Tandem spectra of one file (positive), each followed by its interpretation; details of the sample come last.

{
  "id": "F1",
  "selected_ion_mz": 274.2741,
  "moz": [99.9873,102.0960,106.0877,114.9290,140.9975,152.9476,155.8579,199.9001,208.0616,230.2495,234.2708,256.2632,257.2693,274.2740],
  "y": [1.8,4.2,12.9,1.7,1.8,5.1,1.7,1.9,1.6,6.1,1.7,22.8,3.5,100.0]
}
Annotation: Ion formula C16H36NO2+; adduct and structure open. (p = 0.94). Observed at 7.0 min.
Assigned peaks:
274.2740 C16H36NO2+ (precursor)
256.2632 C16H34NO+ (loss of H2O)
230.2495 C14H32NO+ (loss of C2H4O)
106.0877 C4H12NO2+
Possible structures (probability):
0.26 Palmitic acid, CCCCCCCCCCCCCCCC(=O)O as [M+NH4]+
0.12 Lauryldiethanolamine, CCCCCCCCCCCCN(CCO)CCO as [M+H]+
0.03 Methyl pentadecanoate, CCCCCCCCCCCCCCC(=O)OC as [M+NH4]+
0.59 none of these

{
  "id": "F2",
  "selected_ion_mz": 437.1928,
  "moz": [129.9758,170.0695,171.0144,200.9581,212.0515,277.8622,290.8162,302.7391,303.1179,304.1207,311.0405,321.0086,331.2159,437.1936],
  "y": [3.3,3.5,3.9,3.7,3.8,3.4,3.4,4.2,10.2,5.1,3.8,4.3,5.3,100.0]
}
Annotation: Best ion formula, uncertain: C24H30NaO6+. This ion alone may not settle the call. Observed at 8.0 min.

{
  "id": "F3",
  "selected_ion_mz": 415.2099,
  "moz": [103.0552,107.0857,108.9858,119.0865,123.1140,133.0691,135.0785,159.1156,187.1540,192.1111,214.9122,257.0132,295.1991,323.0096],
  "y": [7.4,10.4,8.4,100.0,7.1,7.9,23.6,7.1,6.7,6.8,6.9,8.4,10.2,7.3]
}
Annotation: C24H31O6+; most likely C24H30O6 as [M+H]+. No structure assigned. A better scan would help confirm this. (p = 0.78). Observed at 8.0 min.
Assigned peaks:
159.1156 C12H15+
119.0865 C9H11+
107.0857 C8H11+
103.0552 C8H7+
Possible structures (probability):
0.12 COCC(Cc1ccc(OC)c(OC)c1)C(COC)Cc1cc(OC)c2c(c1)OCO2 as [M+H-H2O]+
0.03 Dimethyldibenzylidene sorbitol, Cc1ccc(C2OC3COC(c4ccc(C)c(C)c4)OC3C(C(O)CO)O2)cc1C as [M+H]+
0.85 none of these

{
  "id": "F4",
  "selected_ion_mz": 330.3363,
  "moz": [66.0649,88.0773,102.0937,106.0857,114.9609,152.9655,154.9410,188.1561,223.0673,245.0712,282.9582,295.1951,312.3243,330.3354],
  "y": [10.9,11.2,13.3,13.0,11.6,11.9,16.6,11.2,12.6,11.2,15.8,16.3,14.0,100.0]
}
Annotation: Best ion formula, uncertain: C20H44NO2+. Some main peaks are unassigned, so the spectrum may be mixed. Observed at 9.0 min.

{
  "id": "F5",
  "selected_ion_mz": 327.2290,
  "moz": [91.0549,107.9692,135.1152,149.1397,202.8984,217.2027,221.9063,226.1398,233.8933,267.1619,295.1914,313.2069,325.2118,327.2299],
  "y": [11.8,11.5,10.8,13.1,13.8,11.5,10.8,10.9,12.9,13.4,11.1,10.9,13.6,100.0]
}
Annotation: Best ion formula, uncertain: C20H32NaO2+. A better scan would help confirm this. Some main peaks are unassigned, so the spectrum may be mixed. Observed at 9.8 min.

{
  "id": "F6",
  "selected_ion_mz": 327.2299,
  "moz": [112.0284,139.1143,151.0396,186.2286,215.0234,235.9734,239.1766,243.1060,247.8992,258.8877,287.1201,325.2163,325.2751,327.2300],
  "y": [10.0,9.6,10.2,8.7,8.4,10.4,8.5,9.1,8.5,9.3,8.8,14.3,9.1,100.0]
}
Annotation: Best ion formula, uncertain: C20H32NaO2+. A better scan would help confirm this. Observed at 10.3 min.

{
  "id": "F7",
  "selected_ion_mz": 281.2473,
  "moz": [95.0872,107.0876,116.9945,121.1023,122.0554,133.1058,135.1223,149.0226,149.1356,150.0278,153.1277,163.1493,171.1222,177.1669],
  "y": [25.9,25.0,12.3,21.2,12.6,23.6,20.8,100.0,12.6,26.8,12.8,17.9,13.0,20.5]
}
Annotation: Best ion formula, uncertain: C18H33O2+. A better scan would help confirm this. Some main peaks are unassigned, so the spectrum may be mixed. Observed at 10.5 min.

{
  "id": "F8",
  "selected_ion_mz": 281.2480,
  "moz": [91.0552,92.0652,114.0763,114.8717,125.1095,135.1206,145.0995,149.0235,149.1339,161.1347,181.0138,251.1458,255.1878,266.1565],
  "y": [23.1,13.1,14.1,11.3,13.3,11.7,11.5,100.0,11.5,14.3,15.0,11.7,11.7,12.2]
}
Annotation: Best ion formula, uncertain: C18H33O2+. A better scan would help confirm this. Some main peaks are unassigned, so the spectrum may be mixed. Observed at 10.9 min.

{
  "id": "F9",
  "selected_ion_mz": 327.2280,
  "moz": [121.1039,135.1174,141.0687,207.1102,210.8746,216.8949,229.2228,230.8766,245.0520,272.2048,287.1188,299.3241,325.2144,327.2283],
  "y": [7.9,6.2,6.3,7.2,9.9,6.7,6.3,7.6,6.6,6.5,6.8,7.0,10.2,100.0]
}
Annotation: Ion formula C20H32NaO2+; adduct and structure open. This ion alone may not settle the call. Observed at 11.0 min.

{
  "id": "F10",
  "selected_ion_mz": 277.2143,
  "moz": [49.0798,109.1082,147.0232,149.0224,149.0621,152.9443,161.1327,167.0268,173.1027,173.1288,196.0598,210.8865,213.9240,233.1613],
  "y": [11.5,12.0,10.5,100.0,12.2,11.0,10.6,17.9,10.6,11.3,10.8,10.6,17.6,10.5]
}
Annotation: Best ion formula, uncertain: C18H29O2+. A better scan would help confirm this. Some main peaks are unassigned, so the spectrum may be mixed. Observed at 11.2 min.

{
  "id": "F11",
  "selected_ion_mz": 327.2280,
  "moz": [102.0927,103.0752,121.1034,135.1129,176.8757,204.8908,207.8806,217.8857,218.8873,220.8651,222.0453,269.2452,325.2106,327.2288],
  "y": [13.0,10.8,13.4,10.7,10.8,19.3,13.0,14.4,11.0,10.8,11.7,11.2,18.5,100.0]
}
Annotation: Best ion formula, uncertain: C20H32NaO2+. A better scan would help confirm this. Some main peaks are unassigned, so the spectrum may be mixed. Observed at 11.5 min.

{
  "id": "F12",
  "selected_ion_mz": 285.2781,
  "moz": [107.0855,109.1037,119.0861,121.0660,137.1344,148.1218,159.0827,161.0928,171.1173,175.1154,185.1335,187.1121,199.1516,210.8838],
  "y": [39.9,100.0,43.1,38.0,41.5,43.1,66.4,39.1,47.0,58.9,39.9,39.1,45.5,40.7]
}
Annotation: Best ion formula, uncertain: C18H37O2+. A better scan would help confirm this. Some main peaks are unassigned, so the spectrum may be mixed. Observed at 11.6 min.

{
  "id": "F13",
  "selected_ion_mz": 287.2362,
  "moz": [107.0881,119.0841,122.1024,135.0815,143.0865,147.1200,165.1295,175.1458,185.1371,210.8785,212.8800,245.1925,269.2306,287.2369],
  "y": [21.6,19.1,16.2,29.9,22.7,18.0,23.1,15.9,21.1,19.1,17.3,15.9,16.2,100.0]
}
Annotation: Ion formula C20H31O+; adduct and structure open. Some main peaks are unassigned, so the spectrum may be mixed. Observed at 12.0 min.

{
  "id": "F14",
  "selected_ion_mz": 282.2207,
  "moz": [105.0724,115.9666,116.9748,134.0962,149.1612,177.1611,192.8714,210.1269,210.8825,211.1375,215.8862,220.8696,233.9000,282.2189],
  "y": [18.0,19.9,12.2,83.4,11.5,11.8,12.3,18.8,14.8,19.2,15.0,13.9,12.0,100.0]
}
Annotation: Best ion formula, uncertain: C20H28N+. A better scan would help confirm this. Observed at 12.3 min.

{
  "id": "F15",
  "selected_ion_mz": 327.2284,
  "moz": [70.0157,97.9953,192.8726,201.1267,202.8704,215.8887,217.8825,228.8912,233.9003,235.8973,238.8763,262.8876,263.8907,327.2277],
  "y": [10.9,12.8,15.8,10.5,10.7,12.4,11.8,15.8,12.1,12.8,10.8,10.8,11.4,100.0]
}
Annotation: Best ion formula, uncertain: C20H32NaO2+. A better scan would help confirm this. Some main peaks are unassigned, so the spectrum may be mixed. Observed at 12.6 min.

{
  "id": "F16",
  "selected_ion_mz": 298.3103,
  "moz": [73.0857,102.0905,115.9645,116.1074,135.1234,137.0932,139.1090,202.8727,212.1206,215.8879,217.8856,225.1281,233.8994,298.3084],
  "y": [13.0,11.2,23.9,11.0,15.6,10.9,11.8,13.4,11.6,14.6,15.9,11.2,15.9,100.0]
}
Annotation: Best ion formula, uncertain: C19H40NO+. Some main peaks are unassigned, so the spectrum may be mixed. Observed at 12.9 min.

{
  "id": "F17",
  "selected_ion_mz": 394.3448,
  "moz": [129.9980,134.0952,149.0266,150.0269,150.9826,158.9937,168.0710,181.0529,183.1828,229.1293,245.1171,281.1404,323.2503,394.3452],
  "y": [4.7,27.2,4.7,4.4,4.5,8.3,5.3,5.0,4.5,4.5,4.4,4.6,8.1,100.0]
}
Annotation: Best ion formula, uncertain: C28H44N+. A better scan would help confirm this. Observed at 13.3 min.

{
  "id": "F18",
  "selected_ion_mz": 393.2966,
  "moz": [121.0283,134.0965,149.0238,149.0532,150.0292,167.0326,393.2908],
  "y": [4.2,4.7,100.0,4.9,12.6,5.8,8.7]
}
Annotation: Best ion formula, uncertain: C22H42NaO4+. A better scan would help confirm this. Observed at 13.4 min.

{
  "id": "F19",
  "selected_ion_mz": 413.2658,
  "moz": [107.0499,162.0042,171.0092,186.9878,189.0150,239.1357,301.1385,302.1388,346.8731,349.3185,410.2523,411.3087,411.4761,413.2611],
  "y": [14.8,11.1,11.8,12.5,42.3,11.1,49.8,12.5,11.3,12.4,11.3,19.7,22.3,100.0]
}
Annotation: Best ion formula, uncertain: C24H38NaO4+. Observed at 13.5 min.

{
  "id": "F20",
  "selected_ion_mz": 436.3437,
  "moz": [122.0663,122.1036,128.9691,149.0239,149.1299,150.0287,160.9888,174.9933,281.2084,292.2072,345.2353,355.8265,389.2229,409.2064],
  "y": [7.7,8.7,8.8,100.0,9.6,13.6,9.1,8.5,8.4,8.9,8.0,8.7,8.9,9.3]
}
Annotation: Best ion formula, uncertain: C26H46NO4+. Class: Benzene and substituted derivatives. (p = 0.86). Observed at 13.5 min.
Assigned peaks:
281.2084 C17H29O3+
149.0239 C8H5O3+
Possible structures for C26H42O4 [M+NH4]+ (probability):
0.25 Diisononyl phthalate, CC(C)CCCCCCOC(=O)c1ccccc1C(=O)OCCCCCCC(C)C
0.07 Octyl decyl phthalate, CCCCCCCCCCOC(=O)c1ccccc1C(=O)OCCCCCCCC
0.07 Dinonyl phthalate, CCCCCCCCCOC(=O)c1ccccc1C(=O)OCCCCCCCCC
0.03 2-(16-methylheptadecan-7-yloxycarbonyl)benzoic acid, CCCCCCC(CCCCCCCCC(C)C)OC(=O)c1ccccc1C(=O)O
0.58 none of these

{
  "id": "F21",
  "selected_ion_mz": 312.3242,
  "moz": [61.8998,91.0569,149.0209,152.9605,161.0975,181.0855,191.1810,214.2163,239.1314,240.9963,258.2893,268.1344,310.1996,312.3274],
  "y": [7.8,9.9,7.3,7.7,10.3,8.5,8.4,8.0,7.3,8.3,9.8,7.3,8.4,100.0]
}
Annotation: Best ion formula, uncertain: C20H42NO+. A better scan would help confirm this. Observed at 13.6 min.

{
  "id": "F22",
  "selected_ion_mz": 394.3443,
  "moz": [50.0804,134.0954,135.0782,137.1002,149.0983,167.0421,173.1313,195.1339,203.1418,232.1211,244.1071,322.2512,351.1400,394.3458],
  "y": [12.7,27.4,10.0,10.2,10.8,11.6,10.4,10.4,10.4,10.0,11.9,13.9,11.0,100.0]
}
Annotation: Best ion formula, uncertain: C28H44N+. A better scan would help confirm this. Observed at 13.9 min.

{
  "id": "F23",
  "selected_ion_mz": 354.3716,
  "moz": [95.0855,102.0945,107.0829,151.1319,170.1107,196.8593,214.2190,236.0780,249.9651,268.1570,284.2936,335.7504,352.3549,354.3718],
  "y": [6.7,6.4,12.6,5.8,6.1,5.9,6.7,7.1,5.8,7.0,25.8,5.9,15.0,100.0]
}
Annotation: Ion formula C23H48NO+; adduct and structure open. A better scan would help confirm this. Observed at 13.9 min.

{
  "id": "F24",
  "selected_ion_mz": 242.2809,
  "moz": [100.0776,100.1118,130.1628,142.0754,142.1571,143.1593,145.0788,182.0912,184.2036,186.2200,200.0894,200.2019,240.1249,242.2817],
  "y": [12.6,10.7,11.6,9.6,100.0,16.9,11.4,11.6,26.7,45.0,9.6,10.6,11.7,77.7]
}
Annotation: Ion formula C16H36N+; adduct and structure open. A better scan would help confirm this. Some main peaks are unassigned, so the spectrum may be mixed. Observed at 16.1 min.

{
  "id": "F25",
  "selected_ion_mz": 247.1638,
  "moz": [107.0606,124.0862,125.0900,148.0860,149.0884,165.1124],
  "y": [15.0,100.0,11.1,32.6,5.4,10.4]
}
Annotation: Best ion formula, uncertain: C12H19N6+. (p = 0.74). Observed at 16.2 min.
Assigned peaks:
165.1124 C8H13N4+ (loss of C4H6N2)
148.0860 C8H10N3+ (loss of C4H9N3)
124.0862 C6H10N3+
107.0606 C6H7N2+

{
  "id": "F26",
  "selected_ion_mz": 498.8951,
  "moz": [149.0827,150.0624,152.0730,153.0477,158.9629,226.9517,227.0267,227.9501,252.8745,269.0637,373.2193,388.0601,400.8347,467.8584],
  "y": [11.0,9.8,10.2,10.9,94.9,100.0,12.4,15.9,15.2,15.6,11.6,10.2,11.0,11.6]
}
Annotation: Likely inorganic or metal-containing ion. A better scan would help confirm this. (p = 0.55). Observed at 16.2 min.

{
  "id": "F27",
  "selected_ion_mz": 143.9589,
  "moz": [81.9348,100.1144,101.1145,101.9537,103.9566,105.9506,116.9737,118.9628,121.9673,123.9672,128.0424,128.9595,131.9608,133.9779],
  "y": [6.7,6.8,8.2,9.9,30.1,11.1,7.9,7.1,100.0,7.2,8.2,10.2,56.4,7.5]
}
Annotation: Likely inorganic or metal-containing ion. (p = 0.80). Observed at 16.3 min.

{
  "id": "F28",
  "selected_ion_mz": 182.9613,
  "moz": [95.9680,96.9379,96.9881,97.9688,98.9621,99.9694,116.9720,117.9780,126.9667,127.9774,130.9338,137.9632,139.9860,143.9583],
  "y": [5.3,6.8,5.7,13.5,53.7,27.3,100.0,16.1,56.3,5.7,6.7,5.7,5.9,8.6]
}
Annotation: Likely inorganic or metal-containing ion. (p = 0.80). Observed at 16.3 min.

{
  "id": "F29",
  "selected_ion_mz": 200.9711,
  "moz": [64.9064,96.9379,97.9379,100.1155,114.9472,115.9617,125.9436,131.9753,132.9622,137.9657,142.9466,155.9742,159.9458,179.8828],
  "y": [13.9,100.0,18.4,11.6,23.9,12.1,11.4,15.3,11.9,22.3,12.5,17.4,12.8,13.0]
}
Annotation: Formula: undetermined. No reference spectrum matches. Observed at 16.3 min.

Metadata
Species: Homo sapiens
Mass spectrometer: maXis
Sample metadata: a blank or control run
Study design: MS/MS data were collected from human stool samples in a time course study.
Method: maXis instrument, MS/MS
Material: stool
Project: Human Stool Study from Human Stool
Keywords: Human, Time Course, Stool
MassIVE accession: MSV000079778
